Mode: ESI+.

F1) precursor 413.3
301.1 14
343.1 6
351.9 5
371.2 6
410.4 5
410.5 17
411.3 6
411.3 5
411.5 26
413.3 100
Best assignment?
Best ion formula, uncertain: C24H38NaO4+. A better scan would help confirm this. Retention 10.0 min.

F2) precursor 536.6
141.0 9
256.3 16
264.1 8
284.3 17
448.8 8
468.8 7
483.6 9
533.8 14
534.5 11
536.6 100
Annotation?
Best ion formula, uncertain: C36H74NO+. Retention 11.1 min.

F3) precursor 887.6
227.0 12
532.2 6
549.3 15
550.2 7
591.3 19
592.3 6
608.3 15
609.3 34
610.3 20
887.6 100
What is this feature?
Best ion formula, uncertain: C55H75N4O6+. Retention 11.4 min.
Possible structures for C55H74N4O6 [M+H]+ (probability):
Bacteriochlorophyll B, CC=C1c2cc3[nH]c4c(c3C)C(=O)C(C(=O)OC)c4c3nc(cc4[nH]c(cc(n2)C1C)c(C(C)=O)c4C)C(C)C3CCC(=O)OCC=C(C)CCCC(C)CCCC(C)CCCC(C)C: 0.14
C=Cc1c(C)c2cc3nc(c4c5[nH]c(cc6nc(cc1[nH]2)C(CO)=C6CC)c(C)c5C(O)=C4C(=O)OC)C(CCC(=O)OCC=C(C)CCCC(C)CCCC(C)CCCC(C)C)C3C: 0.05
C=Cc1c2[nH]c(c1C)C=C1NC(=C3c4[nH]c(c(C)c4C(=O)C3C(=O)OC)C=c3[nH]c(c(C=O)c3CC)=C2)C(CCC(=O)OCC=C(C)CCCC(C)CCCC(C)CCCC(C)C)C1C: 0.05
C=CC1=C(C)c2cc3[nH]c(c4c5[nH]c(cc6nc(cc1n2)C(CO)=C6CC)c(C)c5C(O)=C4C(=O)OC)C(CCC(=O)OCC=C(C)CCCC(C)CCCC(C)CCCC(C)C)C3C: 0.03
other: 0.73

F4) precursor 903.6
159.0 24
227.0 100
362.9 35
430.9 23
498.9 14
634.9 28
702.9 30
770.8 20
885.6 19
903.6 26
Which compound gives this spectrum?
Best ion formula, uncertain: C55H75N4O7+. A better scan would help confirm this. Retention 12.3 min.

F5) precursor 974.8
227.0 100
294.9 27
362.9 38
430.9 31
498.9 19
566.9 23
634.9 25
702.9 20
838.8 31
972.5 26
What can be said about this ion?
Best ion formula, uncertain: C63H108NO6+. A better scan would help confirm this. Retention 11.6 min.

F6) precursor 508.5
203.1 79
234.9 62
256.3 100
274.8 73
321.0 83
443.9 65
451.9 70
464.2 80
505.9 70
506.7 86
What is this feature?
Best ion formula, uncertain: C34H70NO+. A better scan would help confirm this. Retention 11.8 min.

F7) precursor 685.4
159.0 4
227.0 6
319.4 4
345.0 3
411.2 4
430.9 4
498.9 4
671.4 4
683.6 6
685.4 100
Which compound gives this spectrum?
Composition C42H63NaO4P+; not identified further. This ion alone may not settle the call. Retention 12.4 min.

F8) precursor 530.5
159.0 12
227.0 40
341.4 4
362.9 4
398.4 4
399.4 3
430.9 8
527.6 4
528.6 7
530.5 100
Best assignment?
Best ion formula, uncertain: C34H69NNaO+. This ion alone may not settle the call. Retention 11.6 min.

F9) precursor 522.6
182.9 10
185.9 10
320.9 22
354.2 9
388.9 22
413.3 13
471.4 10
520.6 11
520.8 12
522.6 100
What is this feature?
Best ion formula, uncertain: C36H76N+. A better scan would help confirm this. Retention 10.5 min.

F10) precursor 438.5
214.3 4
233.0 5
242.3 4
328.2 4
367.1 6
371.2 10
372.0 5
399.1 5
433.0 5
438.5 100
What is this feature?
Best ion formula, uncertain: C30H64N+. A better scan would help confirm this. Retention 11.5 min.

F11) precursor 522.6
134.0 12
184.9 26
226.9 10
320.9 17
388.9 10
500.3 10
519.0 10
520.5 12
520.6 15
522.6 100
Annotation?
Best ion formula, uncertain: C36H76N+. A better scan would help confirm this. Retention 11.0 min.

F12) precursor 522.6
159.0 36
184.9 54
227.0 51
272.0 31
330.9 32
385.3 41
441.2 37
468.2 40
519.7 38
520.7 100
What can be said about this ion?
Best ion formula, uncertain: C36H76N+. A better scan would help confirm this. Retention 12.1 min.

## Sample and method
Source: Cyanobacteria
MS platform: maXis
Preparation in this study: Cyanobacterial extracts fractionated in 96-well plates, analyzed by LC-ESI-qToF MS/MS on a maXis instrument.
Method: LC-ESI-qToF MS/MS, maXis
Title: Cyanobacteria
Repository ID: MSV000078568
